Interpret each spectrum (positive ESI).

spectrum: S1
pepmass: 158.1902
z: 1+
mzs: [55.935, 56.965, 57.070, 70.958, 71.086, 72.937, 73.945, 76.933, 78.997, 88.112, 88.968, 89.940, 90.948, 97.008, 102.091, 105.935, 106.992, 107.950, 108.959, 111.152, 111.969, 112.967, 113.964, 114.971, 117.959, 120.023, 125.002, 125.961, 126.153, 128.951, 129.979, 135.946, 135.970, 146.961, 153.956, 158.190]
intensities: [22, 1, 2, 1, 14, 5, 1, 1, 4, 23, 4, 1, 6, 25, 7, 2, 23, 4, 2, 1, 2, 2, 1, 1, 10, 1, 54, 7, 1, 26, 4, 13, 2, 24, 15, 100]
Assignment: Best ion formula, uncertain: C10H24N+. This spectrum alone may not be enough to confirm it. Much of the strong signal is not assigned to this ion. tR 2.1 min.

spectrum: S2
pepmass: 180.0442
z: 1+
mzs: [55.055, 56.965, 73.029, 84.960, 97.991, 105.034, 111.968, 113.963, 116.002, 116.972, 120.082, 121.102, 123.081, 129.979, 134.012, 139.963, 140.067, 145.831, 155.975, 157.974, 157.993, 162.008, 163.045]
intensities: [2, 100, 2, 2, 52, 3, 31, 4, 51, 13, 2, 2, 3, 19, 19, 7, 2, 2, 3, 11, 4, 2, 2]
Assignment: Likely calcium adduct ion: CaC6H10N3O+. tR 2.1 min.

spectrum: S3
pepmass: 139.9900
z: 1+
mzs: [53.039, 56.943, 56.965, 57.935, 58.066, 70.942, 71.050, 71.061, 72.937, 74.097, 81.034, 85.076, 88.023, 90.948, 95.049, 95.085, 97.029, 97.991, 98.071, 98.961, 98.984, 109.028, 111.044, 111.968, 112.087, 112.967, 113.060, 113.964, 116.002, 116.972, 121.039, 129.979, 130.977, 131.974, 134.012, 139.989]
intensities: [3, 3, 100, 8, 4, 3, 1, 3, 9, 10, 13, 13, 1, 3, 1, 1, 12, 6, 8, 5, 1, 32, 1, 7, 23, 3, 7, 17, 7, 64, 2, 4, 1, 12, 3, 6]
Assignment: No formula scored well. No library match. tR 2.2 min.

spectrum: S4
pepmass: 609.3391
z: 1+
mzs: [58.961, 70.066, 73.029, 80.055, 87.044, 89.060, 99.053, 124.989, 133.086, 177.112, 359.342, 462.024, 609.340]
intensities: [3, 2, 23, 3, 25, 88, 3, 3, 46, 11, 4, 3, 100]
ann: [null, null, "C3H5O2+", null, "C4H7O2+", null, null, null, null, null, null, null, "C34H50NaO8+ (precursor)"]
Assignment: Likely Cc1cc(CCC(=O)OCCOCCOCCOC(=O)CCc2cc(C)c(O)c(C(C)(C)C)c2)cc(C(C)(C)C)c1O (C34H50O8, [M+Na]+). Likely class: Benzene and substituted derivatives. This ion alone may not settle the call. tR 2.4 min.

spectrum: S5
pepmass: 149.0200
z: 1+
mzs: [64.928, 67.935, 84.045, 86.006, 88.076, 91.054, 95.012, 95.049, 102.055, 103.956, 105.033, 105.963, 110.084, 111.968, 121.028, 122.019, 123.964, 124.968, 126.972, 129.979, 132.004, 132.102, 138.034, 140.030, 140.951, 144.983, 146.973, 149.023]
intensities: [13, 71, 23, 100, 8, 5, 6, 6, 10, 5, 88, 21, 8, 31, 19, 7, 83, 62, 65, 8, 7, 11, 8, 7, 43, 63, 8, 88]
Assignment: No formula scored well. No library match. tR 2.4 min.

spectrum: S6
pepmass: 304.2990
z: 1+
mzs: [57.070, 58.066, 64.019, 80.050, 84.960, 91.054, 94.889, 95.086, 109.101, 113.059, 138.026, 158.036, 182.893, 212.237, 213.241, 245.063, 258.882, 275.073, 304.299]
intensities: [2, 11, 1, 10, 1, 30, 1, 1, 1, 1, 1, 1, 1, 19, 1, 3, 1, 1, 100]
ann: ["C4H9+", "C3H8N+", null, "C5H6N+", null, "C7H7+", null, null, null, null, null, null, null, "C14H30N+", null, null, null, null, "C21H38N+ (precursor)"]
Assignment: Tentatively Benzododecinium, CCCCCCCCCCCC[N+](C)(C)Cc1ccccc1 or a related isomer (C21H38N, [M]+). tR 2.4 min.
Chance of each structure for C21H38N [M]+: Benzododecinium, CCCCCCCCCCCC[N+](C)(C)Cc1ccccc1, p=68%; Cetylpyridinium, CCCCCCCCCCCCCCCC[n+]1ccccc1, p=6%; other, p=26%

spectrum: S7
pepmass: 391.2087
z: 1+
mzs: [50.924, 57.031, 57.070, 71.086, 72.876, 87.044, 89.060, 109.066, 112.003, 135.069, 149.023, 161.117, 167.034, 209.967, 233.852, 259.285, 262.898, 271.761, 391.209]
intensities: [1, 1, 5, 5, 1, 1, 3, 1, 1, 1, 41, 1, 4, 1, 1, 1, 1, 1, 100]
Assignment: Formula candidates: C20H32NaO6+, score 0.15. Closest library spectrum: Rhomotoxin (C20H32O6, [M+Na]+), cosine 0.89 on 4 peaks; too weak to name it. tR 2.4 min.

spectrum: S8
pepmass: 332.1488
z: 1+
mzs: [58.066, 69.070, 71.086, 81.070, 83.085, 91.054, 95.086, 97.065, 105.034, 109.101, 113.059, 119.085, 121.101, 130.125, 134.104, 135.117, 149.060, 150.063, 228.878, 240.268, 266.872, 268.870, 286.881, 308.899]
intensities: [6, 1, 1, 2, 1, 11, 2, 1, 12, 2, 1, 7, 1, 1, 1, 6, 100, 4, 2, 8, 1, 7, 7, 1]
ann: [null, null, null, null, null, "C7H7+", null, null, "C7H5O+", null, null, "C9H11+", null, null, null, "C10H15+", "C9H9O2+", null, null, null, null, null, null, null]
Assignment: Likely Diethylene glycol dibenzoate, O=C(OCCOCCOC(=O)c1ccccc1)c1ccccc1 or a close isomer (C18H18O5, [M+NH4]+). Likely class: Benzene and substituted derivatives. tR 2.5 min.
Chance of each structure for C18H18O5 [M+NH4]+: Diethylene glycol dibenzoate, O=C(OCCOCCOC(=O)c1ccccc1)c1ccccc1, p=46%; other, p=54%

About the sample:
MS platform: Q Exactive
Study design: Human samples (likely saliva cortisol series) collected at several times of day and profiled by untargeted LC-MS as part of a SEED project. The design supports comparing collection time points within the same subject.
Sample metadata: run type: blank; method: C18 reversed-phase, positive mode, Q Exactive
Title: SEED - - part 1 Jan 2018
Accession: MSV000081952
